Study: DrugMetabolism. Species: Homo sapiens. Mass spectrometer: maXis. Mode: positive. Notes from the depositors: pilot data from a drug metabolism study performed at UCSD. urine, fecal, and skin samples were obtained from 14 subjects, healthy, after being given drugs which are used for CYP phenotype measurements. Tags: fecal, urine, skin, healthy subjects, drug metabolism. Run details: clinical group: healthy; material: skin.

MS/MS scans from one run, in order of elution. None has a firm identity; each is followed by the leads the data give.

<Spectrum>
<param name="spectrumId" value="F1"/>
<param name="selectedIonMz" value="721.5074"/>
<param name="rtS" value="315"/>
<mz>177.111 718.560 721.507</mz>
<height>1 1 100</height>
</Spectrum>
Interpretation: The ion is C36H74NaO12+. This ion alone may not settle the call.

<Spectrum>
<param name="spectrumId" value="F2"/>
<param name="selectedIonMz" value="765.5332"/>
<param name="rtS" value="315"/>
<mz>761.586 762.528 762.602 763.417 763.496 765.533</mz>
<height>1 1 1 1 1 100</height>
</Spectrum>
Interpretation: Tentative composition C42H79NaO8P+. This ion alone may not settle the call.

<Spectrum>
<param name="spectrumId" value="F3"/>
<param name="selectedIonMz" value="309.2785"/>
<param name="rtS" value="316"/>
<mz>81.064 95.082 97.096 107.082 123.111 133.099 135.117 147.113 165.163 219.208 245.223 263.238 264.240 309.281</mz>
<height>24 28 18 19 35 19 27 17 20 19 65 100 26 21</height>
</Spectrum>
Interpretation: The ion is C20H37O2+. A better scan would help confirm this. Much of the strong signal is not assigned to this ion.

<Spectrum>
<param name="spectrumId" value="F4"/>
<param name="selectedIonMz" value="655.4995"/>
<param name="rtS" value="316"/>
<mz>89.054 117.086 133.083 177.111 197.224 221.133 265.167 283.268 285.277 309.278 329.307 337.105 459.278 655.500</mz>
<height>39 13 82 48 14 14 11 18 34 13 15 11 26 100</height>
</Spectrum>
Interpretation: Assigned ions: 459.278 C20H43O11+, 329.307 C20H41O3+, 285.277 C18H37O2+, 177.111 C8H17O4+. Ion C34H71O11+, likely [M+H]+ of C34H70O11; structure open.

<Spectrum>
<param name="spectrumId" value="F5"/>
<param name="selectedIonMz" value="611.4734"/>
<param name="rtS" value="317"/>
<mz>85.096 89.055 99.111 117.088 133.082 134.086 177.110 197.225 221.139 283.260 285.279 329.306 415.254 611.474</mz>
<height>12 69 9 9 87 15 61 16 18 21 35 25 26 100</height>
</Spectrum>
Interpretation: The ion is C32H67O10+.

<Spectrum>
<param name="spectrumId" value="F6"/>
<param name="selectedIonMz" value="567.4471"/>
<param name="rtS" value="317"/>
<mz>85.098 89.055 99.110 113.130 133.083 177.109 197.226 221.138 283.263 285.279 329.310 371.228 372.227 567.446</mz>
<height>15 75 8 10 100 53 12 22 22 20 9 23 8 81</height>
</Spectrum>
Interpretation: The ion is C30H63O9+. A better scan would help confirm this.

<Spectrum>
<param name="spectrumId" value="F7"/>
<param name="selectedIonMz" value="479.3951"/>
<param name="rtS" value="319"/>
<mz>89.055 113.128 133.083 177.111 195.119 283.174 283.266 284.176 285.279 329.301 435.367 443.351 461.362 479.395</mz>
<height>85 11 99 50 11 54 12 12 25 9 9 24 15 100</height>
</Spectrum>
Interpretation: Tentative composition C26H55O7+. A better scan would help confirm this. Much of the strong signal is not assigned to this ion.

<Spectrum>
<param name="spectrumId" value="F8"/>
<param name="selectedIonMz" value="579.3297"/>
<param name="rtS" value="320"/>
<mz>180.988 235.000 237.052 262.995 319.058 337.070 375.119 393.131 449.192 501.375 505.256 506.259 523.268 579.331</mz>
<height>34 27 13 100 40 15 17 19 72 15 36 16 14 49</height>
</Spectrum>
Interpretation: Tentative composition C28H52O10P+. Confidence 0.67.

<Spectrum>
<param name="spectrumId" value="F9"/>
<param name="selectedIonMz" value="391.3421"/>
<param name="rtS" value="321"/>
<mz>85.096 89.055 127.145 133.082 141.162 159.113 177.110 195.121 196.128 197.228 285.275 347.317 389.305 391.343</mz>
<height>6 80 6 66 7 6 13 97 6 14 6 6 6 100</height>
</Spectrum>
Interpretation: Tentative composition C22H47O5+. A better scan would help confirm this.

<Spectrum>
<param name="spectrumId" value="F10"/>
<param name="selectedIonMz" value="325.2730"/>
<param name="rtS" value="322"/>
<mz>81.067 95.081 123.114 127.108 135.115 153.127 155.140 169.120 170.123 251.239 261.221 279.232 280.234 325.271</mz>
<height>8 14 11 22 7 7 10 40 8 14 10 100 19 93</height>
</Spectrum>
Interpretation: A weak lead: FA 18:2;O ethyl ester, C20H36O3, [M+H]+.

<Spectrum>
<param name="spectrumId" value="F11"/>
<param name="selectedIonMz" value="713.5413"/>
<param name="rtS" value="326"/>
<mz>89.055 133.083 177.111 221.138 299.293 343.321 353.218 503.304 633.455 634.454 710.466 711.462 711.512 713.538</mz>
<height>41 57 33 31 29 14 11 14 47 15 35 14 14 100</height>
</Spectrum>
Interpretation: Tentative composition C37H77O12+.

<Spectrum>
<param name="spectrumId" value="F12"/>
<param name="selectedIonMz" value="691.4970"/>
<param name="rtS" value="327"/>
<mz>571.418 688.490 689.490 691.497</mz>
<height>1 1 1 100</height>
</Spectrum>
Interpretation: Tentative composition C35H72NaO11+. This ion alone may not settle the call.

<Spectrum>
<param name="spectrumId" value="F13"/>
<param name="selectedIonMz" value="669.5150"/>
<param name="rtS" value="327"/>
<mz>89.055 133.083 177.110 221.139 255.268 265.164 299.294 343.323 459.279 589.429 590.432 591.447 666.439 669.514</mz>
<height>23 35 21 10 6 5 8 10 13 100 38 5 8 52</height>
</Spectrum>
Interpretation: Main product ions: 589.429 C32H61O9+, 459.279 C20H43O11+, 177.110 C8H17O4+. Ion C35H73O11+, likely [M+H]+ of C35H72O11; structure open. Class: Organooxygen compounds. Confidence 0.79.
Ranked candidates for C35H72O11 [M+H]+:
  CCCCCCCCCCCCCCCOCCOCCOCCOCCOCCOCCOCCOCCOCCOCCO 0.49
  not listed 0.51

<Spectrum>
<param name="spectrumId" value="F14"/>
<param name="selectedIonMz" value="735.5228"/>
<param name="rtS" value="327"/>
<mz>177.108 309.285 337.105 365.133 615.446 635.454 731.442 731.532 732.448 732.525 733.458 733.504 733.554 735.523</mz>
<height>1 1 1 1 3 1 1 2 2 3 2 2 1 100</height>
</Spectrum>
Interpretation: Tentative composition C37H76NaO12+. This ion alone may not settle the call.

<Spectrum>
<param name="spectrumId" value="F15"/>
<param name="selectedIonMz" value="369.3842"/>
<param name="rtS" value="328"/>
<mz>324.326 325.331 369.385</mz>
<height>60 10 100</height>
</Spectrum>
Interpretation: Tentatively Stearamidopropyl dimethylamine, CCCCCCCCCCCCCCCCCC(=O)NCCCN(C)C or a related isomer (C23H48N2O, [M+H]+). Class: Fatty Acyls. Confidence 0.53.
Ranked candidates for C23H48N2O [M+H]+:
  Stearamidopropyl dimethylamine, CCCCCCCCCCCCCCCCCC(=O)NCCCN(C)C 0.48
  not listed 0.52

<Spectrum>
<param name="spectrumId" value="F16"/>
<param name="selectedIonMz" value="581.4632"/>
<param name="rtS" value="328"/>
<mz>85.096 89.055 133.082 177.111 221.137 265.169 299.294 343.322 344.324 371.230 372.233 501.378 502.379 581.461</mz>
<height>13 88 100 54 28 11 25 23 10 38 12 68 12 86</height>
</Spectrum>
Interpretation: Ion C31H65O9+, likely [M+H]+ of C31H64O9; structure open.

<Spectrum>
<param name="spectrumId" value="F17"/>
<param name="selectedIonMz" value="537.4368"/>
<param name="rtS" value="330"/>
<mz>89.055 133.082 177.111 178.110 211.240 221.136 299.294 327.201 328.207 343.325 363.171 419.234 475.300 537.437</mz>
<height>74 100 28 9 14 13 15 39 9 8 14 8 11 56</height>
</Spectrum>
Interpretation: Ion C29H61O8+, likely [M+H]+ of C29H60O8; structure open. Much of the strong signal is not assigned to this ion.

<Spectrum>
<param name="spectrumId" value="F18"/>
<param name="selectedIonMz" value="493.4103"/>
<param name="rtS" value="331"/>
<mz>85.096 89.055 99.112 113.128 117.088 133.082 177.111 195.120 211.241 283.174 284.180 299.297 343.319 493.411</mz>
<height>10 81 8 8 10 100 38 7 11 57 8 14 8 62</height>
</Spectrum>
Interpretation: Tentative composition C27H57O7+. A better scan would help confirm this.

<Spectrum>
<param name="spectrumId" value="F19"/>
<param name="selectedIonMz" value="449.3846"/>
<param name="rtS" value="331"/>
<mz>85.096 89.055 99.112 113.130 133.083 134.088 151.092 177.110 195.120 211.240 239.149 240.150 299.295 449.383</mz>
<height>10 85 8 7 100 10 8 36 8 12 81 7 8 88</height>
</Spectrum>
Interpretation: Tentative composition C25H53O6+. A better scan would help confirm this.

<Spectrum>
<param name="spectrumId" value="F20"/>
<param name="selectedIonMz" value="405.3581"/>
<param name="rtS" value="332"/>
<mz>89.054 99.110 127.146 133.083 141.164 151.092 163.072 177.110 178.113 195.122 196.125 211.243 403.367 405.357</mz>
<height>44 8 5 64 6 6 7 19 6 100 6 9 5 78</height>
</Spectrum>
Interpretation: Ion C23H49O5+, likely [M+H]+ of C23H48O5; structure open. Class: Organooxygen compounds. A better scan would help confirm this. Confidence 0.89.
Ranked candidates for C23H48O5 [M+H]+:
  2-[2-[2-(2-pentadecoxyethoxy)ethoxy]ethoxy]ethanol, CCCCCCCCCCCCCCCOCCOCCOCCOCCO 0.30
  not listed 0.70

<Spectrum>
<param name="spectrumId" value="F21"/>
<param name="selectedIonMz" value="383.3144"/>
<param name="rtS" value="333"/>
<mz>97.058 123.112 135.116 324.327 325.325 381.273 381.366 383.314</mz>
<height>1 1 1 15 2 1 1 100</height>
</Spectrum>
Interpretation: The ion is C21H44NaO4+. This ion alone may not settle the call.

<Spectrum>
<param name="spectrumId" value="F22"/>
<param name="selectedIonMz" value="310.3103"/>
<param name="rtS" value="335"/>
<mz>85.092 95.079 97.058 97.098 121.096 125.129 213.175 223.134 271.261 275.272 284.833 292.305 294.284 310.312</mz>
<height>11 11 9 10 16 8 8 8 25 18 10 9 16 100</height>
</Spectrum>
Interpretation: The ion is C20H40NO+. A better scan would help confirm this.

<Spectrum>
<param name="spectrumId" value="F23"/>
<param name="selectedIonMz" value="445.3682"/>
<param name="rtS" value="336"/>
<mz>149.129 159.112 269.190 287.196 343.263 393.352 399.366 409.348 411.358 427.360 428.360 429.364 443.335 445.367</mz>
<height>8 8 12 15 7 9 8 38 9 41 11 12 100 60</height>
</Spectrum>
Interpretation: Tentative composition C29H49O3+.

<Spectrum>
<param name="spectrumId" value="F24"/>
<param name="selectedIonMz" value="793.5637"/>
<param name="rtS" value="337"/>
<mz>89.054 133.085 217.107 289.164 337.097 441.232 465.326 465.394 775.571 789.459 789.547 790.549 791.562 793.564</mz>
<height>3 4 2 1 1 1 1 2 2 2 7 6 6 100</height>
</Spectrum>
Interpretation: The ion is C40H82NaO13+. This ion alone may not settle the call.

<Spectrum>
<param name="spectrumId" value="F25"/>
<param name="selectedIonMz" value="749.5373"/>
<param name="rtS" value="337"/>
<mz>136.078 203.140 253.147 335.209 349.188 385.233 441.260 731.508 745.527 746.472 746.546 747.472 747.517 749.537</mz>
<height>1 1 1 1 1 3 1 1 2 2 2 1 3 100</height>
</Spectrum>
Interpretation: Tentative composition C38H78NaO12+. This ion alone may not settle the call.

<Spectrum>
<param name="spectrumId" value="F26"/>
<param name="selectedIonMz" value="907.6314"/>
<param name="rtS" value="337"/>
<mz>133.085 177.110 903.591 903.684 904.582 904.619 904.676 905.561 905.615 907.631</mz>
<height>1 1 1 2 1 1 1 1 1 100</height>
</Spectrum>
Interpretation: Tentative composition C46H92NaO15+. This ion alone may not settle the call.

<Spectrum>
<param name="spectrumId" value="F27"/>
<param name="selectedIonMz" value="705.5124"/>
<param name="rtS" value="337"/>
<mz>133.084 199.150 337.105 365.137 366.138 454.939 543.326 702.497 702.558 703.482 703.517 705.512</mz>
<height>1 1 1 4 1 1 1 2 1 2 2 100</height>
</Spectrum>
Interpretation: Tentative composition C36H74NaO11+. This ion alone may not settle the call.

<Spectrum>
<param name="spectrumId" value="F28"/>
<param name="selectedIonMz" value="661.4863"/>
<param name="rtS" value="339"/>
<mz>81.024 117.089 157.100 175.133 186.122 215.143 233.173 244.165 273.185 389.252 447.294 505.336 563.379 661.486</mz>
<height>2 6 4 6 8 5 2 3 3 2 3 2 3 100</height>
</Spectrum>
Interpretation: Ion C34H70NaO10+, likely [M+Na]+ of C34H70O10; structure open. Class: Organooxygen compounds. This ion alone may not settle the call. Confidence 0.87.

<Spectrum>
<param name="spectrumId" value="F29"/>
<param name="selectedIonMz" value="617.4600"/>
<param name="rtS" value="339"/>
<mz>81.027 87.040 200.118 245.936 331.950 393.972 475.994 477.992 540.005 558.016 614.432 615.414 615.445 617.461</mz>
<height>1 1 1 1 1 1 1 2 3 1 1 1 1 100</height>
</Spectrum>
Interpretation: Tentative composition C32H66NaO9+. This ion alone may not settle the call.
